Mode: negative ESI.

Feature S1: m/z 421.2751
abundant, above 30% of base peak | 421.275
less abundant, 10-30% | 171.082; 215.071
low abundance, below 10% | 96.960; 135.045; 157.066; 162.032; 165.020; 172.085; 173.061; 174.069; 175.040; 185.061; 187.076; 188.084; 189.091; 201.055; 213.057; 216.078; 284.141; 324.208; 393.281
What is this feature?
Likely formula C28H38O3 ([M-H]-, ion C28H37O3-). Collision energy 27.5.
Assigned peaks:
  m/z 135.045 C8H7O2-
  m/z 157.066 C11H9O-
  m/z 171.082 C12H11O-
  m/z 173.061 C11H9O2-
  m/z 174.069 C11H10O2-•
  m/z 175.040 C10H7O3-
  m/z 185.061 C12H9O2-
  m/z 187.076 C12H11O2-
  m/z 188.084 C12H12O2-•
  m/z 201.055 C12H9O3-
  m/z 213.057 C13H9O3-
  m/z 215.071 C13H11O3-
  m/z 393.281 C27H37O2- (loss of CO)
  m/z 421.275 C28H37O3- (precursor)
Structure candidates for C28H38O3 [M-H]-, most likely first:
  0.21 CC(C)=CCCC(C)=CCCC(C)=CCCC(C)=CCc1cc(O)cc2c1OC(=O)C2
  0.17 COc1cc(C=CC=CC(=O)CCC=C(C)CCC=C(C)CCC=C(C)C)ccc1O
  0.62 none of these

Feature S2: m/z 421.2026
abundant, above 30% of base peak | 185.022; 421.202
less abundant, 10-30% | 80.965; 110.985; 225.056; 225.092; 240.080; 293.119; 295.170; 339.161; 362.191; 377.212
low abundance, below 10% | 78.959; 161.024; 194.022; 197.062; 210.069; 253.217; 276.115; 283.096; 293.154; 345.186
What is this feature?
Likely formula C26H30O5 ([M-H]-, ion C26H29O5-). Collision energy 27.5.
Assigned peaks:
  m/z 161.024 C9H5O3-
  m/z 194.022 C9H6O5-•
  m/z 197.062 C13H9O2-
  m/z 210.069 C14H10O2-•
  m/z 225.056 C14H9O3- (loss of C12H20O2)
  m/z 225.092 C15H13O2- (loss of C11H16O3)
  m/z 240.080 C15H12O3-•
  m/z 276.115 C19H16O2-•
  m/z 293.119 C19H17O3- (loss of C7H12O2)
  m/z 339.161 C21H23O4- (loss of C5H6O)
  m/z 345.186 C24H25O2- (loss of C2H4O3)
  m/z 377.212 C25H29O3- (loss of CO2)
  m/z 421.202 C26H29O5- (precursor)

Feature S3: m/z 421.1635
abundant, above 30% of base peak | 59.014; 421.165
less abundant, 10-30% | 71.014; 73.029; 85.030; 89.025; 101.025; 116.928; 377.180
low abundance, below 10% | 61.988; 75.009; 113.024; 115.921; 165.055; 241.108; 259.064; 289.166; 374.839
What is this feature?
Low-mass fragments fit 113.024 C5H5O3-, 101.025 C4H5O3-, 89.025 C3H5O3-, 85.030 C4H5O2-, 75.009 C2H3O3-, 73.029 C3H5O2-, 71.014 C3H3O2-, 59.014 C2H3O2-. Collision energy 27.5.

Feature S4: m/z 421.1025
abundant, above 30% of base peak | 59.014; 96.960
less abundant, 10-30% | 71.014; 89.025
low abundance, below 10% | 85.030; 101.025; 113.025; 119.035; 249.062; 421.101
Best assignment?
Low-mass fragments fit 113.025 C5H5O3-, 101.025 C4H5O3-, 89.025 C3H5O3-, 85.030 C4H5O2-, 71.014 C3H3O2-, 59.014 C2H3O2-. Formula candidates: C13H25O13S-, score 0.11. Collision energy 27.5.

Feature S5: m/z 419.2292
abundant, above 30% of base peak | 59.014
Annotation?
Ion formula probably C20H35O9-. Collision energy 27.5.
Assigned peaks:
  m/z 59.014 C2H3O2-

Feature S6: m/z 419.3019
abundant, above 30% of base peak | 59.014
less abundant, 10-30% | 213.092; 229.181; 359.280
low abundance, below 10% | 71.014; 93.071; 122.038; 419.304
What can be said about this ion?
Losses from the precursor: C2H4O2 to 359.280. Formula candidates: C22H43O7-, score 0.88. Assuming C22H43O7-: fragments: 359.280 C20H39O5-, 229.181 C13H25O3-, 93.071 C7H9-, 71.014 C3H3O2-, 59.014 C2H3O2-. Collision energy 27.5.

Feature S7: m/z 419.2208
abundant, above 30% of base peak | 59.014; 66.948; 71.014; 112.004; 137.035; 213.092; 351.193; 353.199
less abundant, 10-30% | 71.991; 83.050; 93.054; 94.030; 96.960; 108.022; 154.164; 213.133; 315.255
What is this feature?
Low-mass fragments fit 112.004 C4H2NO3-, 94.030 C5H4NO-, 83.050 C5H7O-, 71.014 C3H3O2-, 59.014 C2H3O2-. Collision energy 27.5.

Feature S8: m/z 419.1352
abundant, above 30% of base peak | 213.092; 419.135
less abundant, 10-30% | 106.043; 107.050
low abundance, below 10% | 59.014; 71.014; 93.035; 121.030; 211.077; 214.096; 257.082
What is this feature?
[M-H]- of C21H24O9; a weak lead is O=C(O)c1c(O)cccc1CCc1ccc(OC2OC(CO)C(O)C(O)C2O)cc1 or something close to it. Class: Stilbenes. Collision energy 27.5.
Assigned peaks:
  m/z 59.014 C2H3O2-
  m/z 71.014 C3H3O2-
  m/z 93.035 C6H5O-
  m/z 106.043 C7H6O-•
  m/z 107.050 C7H7O-
  m/z 121.030 C7H5O2-
  m/z 211.077 C14H11O2-
  m/z 213.092 C14H13O2-
  m/z 257.082 C15H13O4- (loss of C6H10O5)
  m/z 419.135 C21H23O9- (precursor)
Structure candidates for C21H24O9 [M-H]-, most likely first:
  0.64 O=C(O)c1c(O)cccc1CCc1ccc(OC2OC(CO)C(O)C(O)C2O)cc1
  0.36 none of these

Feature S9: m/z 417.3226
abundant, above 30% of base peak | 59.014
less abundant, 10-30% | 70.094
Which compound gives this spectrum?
Likely formula C23H46O6 ([M-H]-, ion C23H45O6-). Collision energy 27.5.
Assigned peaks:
  m/z 59.014 C2H3O2-

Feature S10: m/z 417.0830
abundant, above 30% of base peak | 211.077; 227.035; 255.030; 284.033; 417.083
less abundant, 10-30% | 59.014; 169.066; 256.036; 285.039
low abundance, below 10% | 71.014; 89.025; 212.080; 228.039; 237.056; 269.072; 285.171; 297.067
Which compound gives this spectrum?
[M-H]- of C20H18O10; probably Juglanin, O=c1c(OC2OC(CO)C(O)C2O)c(-c2ccc(O)cc2)oc2cc(O)cc(O)c12 or a near isomer. Class: Flavonoids. Collision energy 27.5.
Assigned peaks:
  m/z 59.014 C2H3O2-
  m/z 71.014 C3H3O2-
  m/z 89.025 C3H5O3-
  m/z 169.066 C12H9O-
  m/z 211.077 C14H11O2-
  m/z 227.035 C13H7O4- (loss of C7H10O6)
  m/z 237.056 C15H9O3- (loss of C5H8O7)
  m/z 284.033 C15H8O6-•
  m/z 417.083 C20H17O10- (precursor)
Structure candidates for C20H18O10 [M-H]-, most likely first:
  0.29 Kaempferol-3-O-arabinoside, O=c1c(OC2OCC(O)C(O)C2O)c(-c2ccc(O)cc2)oc2cc(O)cc(O)c12
  0.20 Juglanin, O=c1c(OC2OC(CO)C(O)C2O)c(-c2ccc(O)cc2)oc2cc(O)cc(O)c12
  0.51 none of these

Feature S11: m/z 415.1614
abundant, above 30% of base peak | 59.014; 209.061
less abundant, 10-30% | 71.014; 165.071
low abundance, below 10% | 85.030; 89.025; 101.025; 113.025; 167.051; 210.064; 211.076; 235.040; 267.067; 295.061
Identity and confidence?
Ion formula probably C19H27O10-. Collision energy 27.5.
Assigned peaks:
  m/z 59.014 C2H3O2-
  m/z 71.014 C3H3O2-
  m/z 85.030 C4H5O2-
  m/z 89.025 C3H5O3-
  m/z 101.025 C4H5O3-
  m/z 113.025 C5H5O3-
  m/z 165.071 C13H9-
  m/z 167.051 C12H7O-
  m/z 209.061 C14H9O2-
  m/z 211.076 C14H11O2-
  m/z 267.067 C16H11O4- (loss of C3H16O6)

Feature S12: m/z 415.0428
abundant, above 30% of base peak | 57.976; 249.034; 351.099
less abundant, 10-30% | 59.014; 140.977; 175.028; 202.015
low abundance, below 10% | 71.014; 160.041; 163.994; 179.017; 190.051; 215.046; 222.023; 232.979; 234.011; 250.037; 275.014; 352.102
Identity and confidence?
Formula candidates: C19H15N2O5S2-, score 0.76. The first would be C19H16N2O5S2 as [M-H]-. Assuming C19H15N2O5S2-: fragment formulas: 351.099 C19H15N2O5-, 275.014 C12H7N2O4S-, 249.034 C11H9N2O3S-, 222.023 C10H8NO3S-, 215.046 C11H7N2O3-, 190.051 C10H8NO3-, 179.017 C9H7O2S-, 160.041 C9H6NO2-, 140.977 C4HN2O2S-, 71.014 C3H3O2-, 59.014 C2H3O2-, 57.976 CNS-. Collision energy 27.5.

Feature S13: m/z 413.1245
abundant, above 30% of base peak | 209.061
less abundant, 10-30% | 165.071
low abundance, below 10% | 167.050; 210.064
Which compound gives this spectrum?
Ion formula probably C22H21O8-. Collision energy 27.5.
Assigned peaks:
  m/z 165.071 C13H9-
  m/z 167.050 C12H7O-
  m/z 209.061 C14H9O2-

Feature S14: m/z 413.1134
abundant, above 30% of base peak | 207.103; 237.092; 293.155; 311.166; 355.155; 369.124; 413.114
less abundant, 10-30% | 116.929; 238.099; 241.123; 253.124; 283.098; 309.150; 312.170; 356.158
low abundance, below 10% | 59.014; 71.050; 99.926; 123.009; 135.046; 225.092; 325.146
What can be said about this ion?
Losses from the precursor: CO2 to 369.124. Low-mass fragments fit 71.050 C4H7O-, 59.014 C2H3O2-. Collision energy 27.5.

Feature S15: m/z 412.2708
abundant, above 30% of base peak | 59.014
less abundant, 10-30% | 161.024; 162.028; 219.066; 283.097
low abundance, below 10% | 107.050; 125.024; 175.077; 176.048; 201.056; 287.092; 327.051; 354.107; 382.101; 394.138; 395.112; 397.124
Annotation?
Ion formula probably C22H38NO6-. Collision energy 27.5.
Assigned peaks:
  m/z 59.014 C2H3O2-
  m/z 107.050 C7H7O-
  m/z 125.024 C6H5O3-
  m/z 161.024 C9H5O3-
  m/z 175.077 C11H11O2-
  m/z 201.056 C12H9O3-
  m/z 219.066 C12H11O4- (loss of C10H27NO2)

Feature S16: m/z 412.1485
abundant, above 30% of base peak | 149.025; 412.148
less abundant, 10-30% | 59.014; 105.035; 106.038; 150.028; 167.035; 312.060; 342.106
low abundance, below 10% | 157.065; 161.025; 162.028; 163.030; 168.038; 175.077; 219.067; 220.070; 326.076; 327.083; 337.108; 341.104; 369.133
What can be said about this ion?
Low-mass fragments fit 59.014 C2H3O2-. Formula candidates: C16H32NO5P2S-, score 0.08. Collision energy 27.5.

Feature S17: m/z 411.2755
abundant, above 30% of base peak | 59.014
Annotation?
Likely formula C23H40O6 ([M-H]-, ion C23H39O6-). Collision energy 27.5.
Assigned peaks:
  m/z 59.014 C2H3O2-

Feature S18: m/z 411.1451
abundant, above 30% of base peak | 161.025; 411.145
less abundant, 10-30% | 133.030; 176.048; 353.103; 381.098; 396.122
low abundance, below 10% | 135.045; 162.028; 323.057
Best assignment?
[M-H]- of C23H24O7; a weak lead is dalpanol, COc1cc2c(cc1OC)C1C(=O)c3ccc4c(c3OC1CO2)CC(C(C)(C)O)O4 or something close to it. Class: Isoflavonoids. Collision energy 27.5.
Assigned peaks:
  m/z 133.030 C8H5O2-
  m/z 135.045 C8H7O2-
  m/z 161.025 C9H5O3-
  m/z 176.048 C10H8O3-•
  m/z 323.057 C18H11O6- (loss of C5H12O)
  m/z 353.103 C20H17O6- (loss of C3H6O)
  m/z 381.098 C21H17O7- (loss of C2H6)
  m/z 396.122 C22H20O7-•
  m/z 411.145 C23H23O7- (precursor)
Structure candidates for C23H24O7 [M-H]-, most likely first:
  0.39 dalpanol, COc1cc2c(cc1OC)C1C(=O)c3ccc4c(c3OC1CO2)CC(C(C)(C)O)O4
  0.05 Dihydroamorphigenin, COc1cc2c(cc1OC)C1C(=O)c3ccc4c(c3OC1CO2)CC(C(C)CO)O4
  0.56 none of these

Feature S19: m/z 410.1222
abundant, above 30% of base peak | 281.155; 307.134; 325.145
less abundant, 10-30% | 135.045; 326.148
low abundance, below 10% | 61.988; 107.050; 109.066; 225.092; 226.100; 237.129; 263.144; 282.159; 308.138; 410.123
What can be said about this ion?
Low-mass fragments fit 109.066 C7H9O-, 107.050 C7H7O-. Collision energy 27.5.

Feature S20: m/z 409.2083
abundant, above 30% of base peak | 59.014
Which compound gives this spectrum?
Ion formula probably C18H33O10-. Collision energy 27.5.
Assigned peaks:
  m/z 59.014 C2H3O2-

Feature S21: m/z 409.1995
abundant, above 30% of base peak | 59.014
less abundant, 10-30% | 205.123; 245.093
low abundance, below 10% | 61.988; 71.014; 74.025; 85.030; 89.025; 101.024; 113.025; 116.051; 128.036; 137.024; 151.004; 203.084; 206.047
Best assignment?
Low-mass fragments fit 116.051 C8H6N-, 113.025 C5H5O3-, 101.024 C4H5O3-, 89.025 C3H5O3-, 71.014 C3H3O2-, 59.014 C2H3O2-. Collision energy 27.5.

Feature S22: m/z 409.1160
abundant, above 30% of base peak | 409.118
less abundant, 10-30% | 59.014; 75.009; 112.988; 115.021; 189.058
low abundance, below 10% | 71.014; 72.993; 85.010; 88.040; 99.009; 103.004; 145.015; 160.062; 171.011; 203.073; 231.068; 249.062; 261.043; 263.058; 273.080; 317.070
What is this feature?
Losses from the precursor: C6H10O4 to 263.058, C12H20O10 to 85.010. Low-mass fragments fit 160.062 C6H10NO4-, 103.004 C3H3O4-, 99.009 C4H3O3-, 88.040 C3H6NO2-, 75.009 C2H3O3-, 72.993 C2HO3-, 71.014 C3H3O2-, 59.014 C2H3O2-. Collision energy 27.5.

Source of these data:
Source given for the study: Amorpha fruticosa
MS platform: Q Exactive
Study: Reference metabolome of Amorpha fruticosa, several tissues, redundant spectra removed
